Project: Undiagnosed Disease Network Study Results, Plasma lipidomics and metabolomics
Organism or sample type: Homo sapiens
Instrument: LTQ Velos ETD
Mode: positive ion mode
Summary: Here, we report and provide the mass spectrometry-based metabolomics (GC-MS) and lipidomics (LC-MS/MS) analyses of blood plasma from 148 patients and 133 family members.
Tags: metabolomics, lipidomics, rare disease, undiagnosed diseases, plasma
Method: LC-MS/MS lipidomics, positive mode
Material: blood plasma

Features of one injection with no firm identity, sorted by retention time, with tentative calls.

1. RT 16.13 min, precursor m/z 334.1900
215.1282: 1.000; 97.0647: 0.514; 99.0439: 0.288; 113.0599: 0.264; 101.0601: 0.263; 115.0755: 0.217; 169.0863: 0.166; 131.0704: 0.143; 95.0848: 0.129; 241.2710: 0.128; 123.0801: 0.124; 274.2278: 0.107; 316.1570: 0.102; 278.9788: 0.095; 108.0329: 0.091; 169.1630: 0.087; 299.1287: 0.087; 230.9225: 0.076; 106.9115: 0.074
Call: By mass alone: 113.0599 C6H9O2+, 101.0601 C5H9O2+, 95.0848 C7H11+. No confident formula. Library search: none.

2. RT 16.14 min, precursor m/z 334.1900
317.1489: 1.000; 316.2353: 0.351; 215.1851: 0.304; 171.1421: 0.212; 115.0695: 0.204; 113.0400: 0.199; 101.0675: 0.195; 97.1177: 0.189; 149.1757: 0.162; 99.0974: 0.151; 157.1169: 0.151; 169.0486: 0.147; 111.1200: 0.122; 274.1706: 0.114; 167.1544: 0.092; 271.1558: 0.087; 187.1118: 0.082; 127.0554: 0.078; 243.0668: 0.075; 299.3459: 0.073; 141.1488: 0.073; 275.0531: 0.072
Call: Precursor loses C2H4O2 to 274.1706. By mass alone: 167.1544 C10H19N2+. No confident formula. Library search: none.

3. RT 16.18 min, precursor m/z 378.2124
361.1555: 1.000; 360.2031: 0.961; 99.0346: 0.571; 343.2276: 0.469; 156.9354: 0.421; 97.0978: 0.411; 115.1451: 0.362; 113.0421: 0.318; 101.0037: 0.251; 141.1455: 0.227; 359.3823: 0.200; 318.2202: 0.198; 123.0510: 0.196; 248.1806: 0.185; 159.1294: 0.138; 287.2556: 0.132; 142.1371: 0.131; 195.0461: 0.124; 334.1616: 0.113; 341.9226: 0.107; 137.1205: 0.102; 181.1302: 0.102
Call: Precursor loses H2O to 360.2031. No confident formula. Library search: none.

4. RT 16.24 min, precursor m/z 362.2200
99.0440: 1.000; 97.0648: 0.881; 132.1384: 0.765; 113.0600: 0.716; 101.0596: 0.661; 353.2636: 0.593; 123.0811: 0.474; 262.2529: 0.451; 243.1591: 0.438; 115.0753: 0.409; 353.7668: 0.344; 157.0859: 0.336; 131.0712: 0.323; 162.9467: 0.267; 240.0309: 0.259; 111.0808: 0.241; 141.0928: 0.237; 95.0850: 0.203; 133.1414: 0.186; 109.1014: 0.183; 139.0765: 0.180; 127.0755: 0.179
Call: By mass alone: 139.0765 C8H11O2+, 132.1384 C7H18NO+, 131.0712 C6H11O3+, 123.0811 C8H11O+, 113.0600 C6H9O2+, 111.0808 C7H11O+, 109.1014 C8H13+, 95.0850 C7H11+. No confident formula. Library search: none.

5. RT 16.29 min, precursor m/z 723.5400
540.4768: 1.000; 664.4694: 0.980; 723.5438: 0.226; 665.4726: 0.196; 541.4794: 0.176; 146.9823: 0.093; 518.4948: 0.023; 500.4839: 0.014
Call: Tentatively the lipid SM 34:2;O2 (C39H77N2O6P, [M+Na]+). Confidence 0.54.
Peak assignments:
- 146.9823 C2H5NaO4P+
- 664.4694 C36H68NNaO6P+ (loss of C3H9N)
- 723.5438 precursor

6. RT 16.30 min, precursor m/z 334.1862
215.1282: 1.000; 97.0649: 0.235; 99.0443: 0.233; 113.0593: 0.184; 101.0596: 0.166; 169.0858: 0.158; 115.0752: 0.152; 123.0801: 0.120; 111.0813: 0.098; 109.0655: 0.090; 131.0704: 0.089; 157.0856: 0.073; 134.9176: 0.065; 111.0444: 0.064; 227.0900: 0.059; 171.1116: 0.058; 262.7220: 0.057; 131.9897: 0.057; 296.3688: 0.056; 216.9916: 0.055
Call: Ion formula probably C15H28NO7+. The call may need more than this one scan. Confidence 0.82.
Peak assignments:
- 97.0649 C6H9O+
- 99.0443 C5H7O2+
- 101.0596 C5H9O2+
- 109.0655 C7H9O+
- 111.0444 C6H7O2+
- 111.0813 C7H11O+
- 113.0593 C6H9O2+
- 115.0752 C6H11O2+
- 123.0801 C8H11O+
- 131.0704 C6H11O3+
- 157.0856 C8H13O3+
- 169.0858 C9H13O3+
- 215.1282 C11H19O4+

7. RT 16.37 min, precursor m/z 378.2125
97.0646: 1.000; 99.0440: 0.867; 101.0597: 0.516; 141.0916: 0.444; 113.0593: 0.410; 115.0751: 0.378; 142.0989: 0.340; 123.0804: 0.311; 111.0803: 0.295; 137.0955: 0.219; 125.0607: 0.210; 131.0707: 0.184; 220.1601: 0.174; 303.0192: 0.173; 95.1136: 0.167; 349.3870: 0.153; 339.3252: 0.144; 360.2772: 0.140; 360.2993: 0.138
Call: Ion formula probably C17H32NO8+. The call may need more than this one scan. Confidence 0.62.
Peak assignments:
- 97.0646 C6H9O+
- 99.0440 C5H7O2+
- 101.0597 C5H9O2+
- 111.0803 C7H11O+
- 113.0593 C6H9O2+
- 115.0751 C6H11O2+
- 123.0804 C8H11O+
- 125.0607 C7H9O2+
- 131.0707 C6H11O3+
- 137.0955 C9H13O+
- 141.0916 C8H13O2+

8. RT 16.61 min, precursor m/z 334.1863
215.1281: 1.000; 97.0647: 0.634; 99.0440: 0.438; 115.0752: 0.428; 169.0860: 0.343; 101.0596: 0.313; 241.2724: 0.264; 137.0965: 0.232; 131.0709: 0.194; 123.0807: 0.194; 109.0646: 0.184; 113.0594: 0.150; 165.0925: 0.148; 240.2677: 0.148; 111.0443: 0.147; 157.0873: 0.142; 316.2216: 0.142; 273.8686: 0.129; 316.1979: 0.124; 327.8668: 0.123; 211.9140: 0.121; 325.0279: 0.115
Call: Ion formula probably C15H28NO7+. The call may need more than this one scan. Confidence 0.81.
Peak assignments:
- 97.0647 C6H9O+
- 99.0440 C5H7O2+
- 101.0596 C5H9O2+
- 109.0646 C7H9O+
- 111.0443 C6H7O2+
- 113.0594 C6H9O2+
- 115.0752 C6H11O2+
- 123.0807 C8H11O+
- 131.0709 C6H11O3+
- 137.0965 C9H13O+
- 169.0860 C9H13O3+
- 215.1281 C11H19O4+

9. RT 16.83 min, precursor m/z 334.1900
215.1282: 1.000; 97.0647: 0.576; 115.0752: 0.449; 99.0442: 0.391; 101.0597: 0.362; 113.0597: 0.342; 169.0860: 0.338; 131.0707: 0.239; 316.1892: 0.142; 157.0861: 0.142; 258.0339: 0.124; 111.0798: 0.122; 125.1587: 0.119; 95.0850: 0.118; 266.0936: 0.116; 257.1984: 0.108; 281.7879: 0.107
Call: By mass alone: 131.0707 C6H11O3+, 95.0850 C7H11+. No confident formula. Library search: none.

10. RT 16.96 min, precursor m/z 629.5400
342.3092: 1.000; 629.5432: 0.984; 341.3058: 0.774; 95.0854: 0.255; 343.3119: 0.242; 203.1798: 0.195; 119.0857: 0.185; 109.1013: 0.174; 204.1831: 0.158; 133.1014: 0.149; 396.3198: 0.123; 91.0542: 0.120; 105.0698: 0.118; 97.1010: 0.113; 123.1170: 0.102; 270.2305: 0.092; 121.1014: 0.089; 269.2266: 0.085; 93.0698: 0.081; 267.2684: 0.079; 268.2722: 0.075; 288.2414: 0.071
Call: Ion formula probably C41H71O4+. What was isolated is the M+2 isotope of that ion. Confidence 0.64.

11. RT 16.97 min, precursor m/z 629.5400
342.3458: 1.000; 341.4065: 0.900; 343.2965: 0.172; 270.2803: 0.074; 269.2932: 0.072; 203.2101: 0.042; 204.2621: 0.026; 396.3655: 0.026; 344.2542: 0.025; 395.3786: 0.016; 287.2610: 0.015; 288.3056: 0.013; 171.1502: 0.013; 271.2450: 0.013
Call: Ion formula probably C41H71O4+. What was isolated is the M+2 isotope of that ion.

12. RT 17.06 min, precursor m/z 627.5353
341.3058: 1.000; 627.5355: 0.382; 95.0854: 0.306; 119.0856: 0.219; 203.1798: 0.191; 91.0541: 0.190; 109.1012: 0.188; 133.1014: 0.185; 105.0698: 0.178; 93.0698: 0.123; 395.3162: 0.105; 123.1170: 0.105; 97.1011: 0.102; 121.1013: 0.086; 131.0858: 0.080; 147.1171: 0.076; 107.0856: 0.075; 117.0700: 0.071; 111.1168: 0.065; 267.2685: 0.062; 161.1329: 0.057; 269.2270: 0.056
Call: Ion formula probably C41H71O4+.
Peak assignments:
- 91.0541 C7H7+
- 93.0698 C7H9+
- 95.0854 C7H11+
- 97.1011 C7H13+
- 105.0698 C8H9+
- 107.0856 C8H11+
- 109.1012 C8H13+
- 111.1168 C8H15+
- 117.0700 C9H9+
- 119.0856 C9H11+
- 121.1013 C9H13+
- 123.1170 C9H15+
- 131.0858 C10H11+
- 133.1014 C10H13+
- 147.1171 C11H15+
- 161.1329 C12H17+
- 203.1798 C15H23+
- 267.2685 C18H35O+
- 269.2270 C20H29+
- 341.3058 C21H41O3+
- 395.3162 C24H43O4+
- 627.5355 precursor

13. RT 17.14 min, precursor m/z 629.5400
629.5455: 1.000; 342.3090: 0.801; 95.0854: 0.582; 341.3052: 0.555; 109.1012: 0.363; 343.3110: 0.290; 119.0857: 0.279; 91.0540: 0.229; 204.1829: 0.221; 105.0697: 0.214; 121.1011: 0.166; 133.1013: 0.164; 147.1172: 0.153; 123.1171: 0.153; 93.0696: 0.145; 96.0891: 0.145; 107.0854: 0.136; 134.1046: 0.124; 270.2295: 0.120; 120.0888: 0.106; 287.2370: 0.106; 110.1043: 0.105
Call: By mass alone: 147.1172 C11H15+, 133.1013 C10H13+, 123.1171 C9H15+, 121.1011 C9H13+, 119.0857 C9H11+, 109.1012 C8H13+, 107.0854 C8H11+, 105.0697 C8H9+, 95.0854 C7H11+, 93.0696 C7H9+, 91.0540 C7H7+. Commonly read as 91.0540 (benzyl or tropylium), though other structures fit. No confident formula. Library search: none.

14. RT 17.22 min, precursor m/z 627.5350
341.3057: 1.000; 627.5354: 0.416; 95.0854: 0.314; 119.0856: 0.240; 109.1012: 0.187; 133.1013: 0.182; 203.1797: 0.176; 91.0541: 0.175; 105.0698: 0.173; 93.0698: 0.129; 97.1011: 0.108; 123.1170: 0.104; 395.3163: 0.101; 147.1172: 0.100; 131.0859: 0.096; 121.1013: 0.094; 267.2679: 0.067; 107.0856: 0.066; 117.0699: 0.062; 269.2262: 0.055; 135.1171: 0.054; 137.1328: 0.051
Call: Ion formula probably C41H71O4+.
Peak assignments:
- 91.0541 C7H7+
- 93.0698 C7H9+
- 95.0854 C7H11+
- 97.1011 C7H13+
- 105.0698 C8H9+
- 107.0856 C8H11+
- 109.1012 C8H13+
- 117.0699 C9H9+
- 119.0856 C9H11+
- 121.1013 C9H13+
- 123.1170 C9H15+
- 131.0859 C10H11+
- 133.1013 C10H13+
- 135.1171 C10H15+
- 137.1328 C10H17+
- 147.1172 C11H15+
- 203.1797 C15H23+
- 267.2679 C18H35O+
- 269.2262 C20H29+
- 341.3057 C21H41O3+
- 395.3163 C24H43O4+
- 627.5354 precursor

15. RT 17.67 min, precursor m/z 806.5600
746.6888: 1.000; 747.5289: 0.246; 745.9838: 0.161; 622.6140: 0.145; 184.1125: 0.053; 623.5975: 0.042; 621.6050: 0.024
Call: Ion formula probably C44H80NNaO8P+. What was isolated is the M+2 isotope of that ion.

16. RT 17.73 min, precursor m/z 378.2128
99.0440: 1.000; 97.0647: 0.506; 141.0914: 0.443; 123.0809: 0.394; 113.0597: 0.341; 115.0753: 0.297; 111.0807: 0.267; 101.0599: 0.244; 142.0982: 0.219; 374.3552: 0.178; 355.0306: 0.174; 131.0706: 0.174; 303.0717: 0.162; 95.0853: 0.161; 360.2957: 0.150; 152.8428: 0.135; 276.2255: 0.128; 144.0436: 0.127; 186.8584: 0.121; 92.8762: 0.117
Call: Ion formula probably C17H32NO8+. The call may need more than this one scan. Confidence 0.62.
Peak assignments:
- 95.0853 C7H11+
- 97.0647 C6H9O+
- 99.0440 C5H7O2+
- 101.0599 C5H9O2+
- 111.0807 C7H11O+
- 113.0597 C6H9O2+
- 115.0753 C6H11O2+
- 123.0809 C8H11O+
- 131.0706 C6H11O3+
- 141.0914 C8H13O2+

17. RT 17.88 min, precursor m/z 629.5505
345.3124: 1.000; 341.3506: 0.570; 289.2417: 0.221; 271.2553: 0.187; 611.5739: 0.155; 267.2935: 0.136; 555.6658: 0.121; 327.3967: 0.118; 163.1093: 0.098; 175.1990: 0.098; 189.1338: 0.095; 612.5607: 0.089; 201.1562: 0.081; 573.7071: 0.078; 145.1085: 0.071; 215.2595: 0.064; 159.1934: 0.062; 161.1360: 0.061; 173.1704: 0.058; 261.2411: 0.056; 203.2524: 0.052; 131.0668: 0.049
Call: Ion formula probably C41H73O4+.

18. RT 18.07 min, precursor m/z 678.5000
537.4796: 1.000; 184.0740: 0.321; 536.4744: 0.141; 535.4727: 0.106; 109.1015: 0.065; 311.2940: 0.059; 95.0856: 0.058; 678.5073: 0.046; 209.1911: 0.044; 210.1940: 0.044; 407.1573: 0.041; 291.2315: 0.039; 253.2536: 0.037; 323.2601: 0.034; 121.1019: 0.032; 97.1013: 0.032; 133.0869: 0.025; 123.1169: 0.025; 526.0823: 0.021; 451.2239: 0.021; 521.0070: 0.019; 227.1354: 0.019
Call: Precursor loses C2H8NO4P to 537.4796. By mass alone: 109.1015 C8H13+, 95.0856 C7H11+. No confident formula. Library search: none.

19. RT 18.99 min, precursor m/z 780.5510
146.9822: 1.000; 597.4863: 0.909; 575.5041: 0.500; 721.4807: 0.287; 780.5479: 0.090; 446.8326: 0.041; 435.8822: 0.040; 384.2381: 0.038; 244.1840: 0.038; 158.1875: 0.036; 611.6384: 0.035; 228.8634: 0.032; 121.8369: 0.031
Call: Likely formula C42H80NO8P ([M+Na]+, ion C42H80NNaO8P+). Likely class: Glycerophospholipids. Confidence 0.83.
Peak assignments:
- 146.9822 C2H5NaO4P+
- 721.4807 C39H71NaO8P+ (loss of C3H9N)
- 780.5479 precursor

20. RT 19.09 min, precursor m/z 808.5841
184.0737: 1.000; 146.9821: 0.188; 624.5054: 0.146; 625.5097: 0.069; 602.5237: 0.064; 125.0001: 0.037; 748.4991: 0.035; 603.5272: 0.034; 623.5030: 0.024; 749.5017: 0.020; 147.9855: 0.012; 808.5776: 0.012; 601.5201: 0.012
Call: Tentatively the lipid PC 38:5 (C46H82NO8P, [M+H]+). Confidence 0.56.
Peak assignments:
- 184.0737 C5H15NO4P+
- 808.5776 precursor

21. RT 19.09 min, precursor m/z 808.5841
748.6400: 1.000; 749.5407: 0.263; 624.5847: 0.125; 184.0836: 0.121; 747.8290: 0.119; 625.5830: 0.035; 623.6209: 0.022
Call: Ion formula C46H83NO8P+; adduct and structure open. A better scan would help confirm this. Some main peaks are unassigned, so the spectrum may be mixed.

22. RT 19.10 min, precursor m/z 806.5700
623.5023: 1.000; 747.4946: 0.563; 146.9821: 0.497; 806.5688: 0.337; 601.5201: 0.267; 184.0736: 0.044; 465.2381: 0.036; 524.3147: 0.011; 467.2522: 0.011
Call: Probably PC 36:3, C44H82NO8P, as [M+Na]+. Confidence 0.83.
Peak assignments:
- 146.9821 C2H5NaO4P+
- 747.4946 C41H73NaO8P+ (loss of C3H9N)
- 806.5688 precursor
